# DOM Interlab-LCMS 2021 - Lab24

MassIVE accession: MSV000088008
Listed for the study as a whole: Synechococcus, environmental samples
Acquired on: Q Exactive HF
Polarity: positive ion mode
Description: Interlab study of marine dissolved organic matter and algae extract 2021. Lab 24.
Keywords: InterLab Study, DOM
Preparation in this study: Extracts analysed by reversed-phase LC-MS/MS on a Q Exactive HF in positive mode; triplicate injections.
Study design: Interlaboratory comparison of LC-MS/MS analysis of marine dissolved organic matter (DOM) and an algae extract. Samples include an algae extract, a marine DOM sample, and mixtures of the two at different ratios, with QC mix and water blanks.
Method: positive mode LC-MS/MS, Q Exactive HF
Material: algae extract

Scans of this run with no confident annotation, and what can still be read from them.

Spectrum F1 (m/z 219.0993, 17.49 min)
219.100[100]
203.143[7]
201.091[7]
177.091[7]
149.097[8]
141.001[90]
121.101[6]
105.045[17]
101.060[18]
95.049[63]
Ion formula C11H16NaO3+; adduct and structure open. This ion alone may not settle the call.

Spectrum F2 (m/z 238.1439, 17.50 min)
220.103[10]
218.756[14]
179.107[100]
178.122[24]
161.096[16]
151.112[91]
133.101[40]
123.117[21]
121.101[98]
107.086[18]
Likely formula C13H19NO3 ([M+H]+, ion C13H20NO3+).
Candidates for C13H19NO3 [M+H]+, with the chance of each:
  3-acetamidoadamantane-1-carboxylic acid, CC(=O)NC12CC3CC(C1)CC(C(=O)O)(C3)C2: 43%
  something else: 57%
Assigned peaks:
  179.107 = C11H15O2+ loss of C2H5NO
  178.122 = C11H16NO+ loss of C2H4O2
  161.096 = C11H13O+ loss of C2H7NO2
  151.112 = C10H15O+ loss of C3H5NO2
  133.101 = C10H13+
  123.117 = C9H15+
  107.086 = C8H11+

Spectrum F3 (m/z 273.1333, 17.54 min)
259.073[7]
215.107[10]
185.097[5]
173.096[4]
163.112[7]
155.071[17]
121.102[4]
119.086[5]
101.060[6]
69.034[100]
Tentative composition C13H21O6+.
Assigned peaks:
  173.096 = C12H13O+
  163.112 = C11H15O+
  155.071 = C8H11O3+
  119.086 = C9H11+
  101.060 = C5H9O2+
  69.034 = C4H5O+
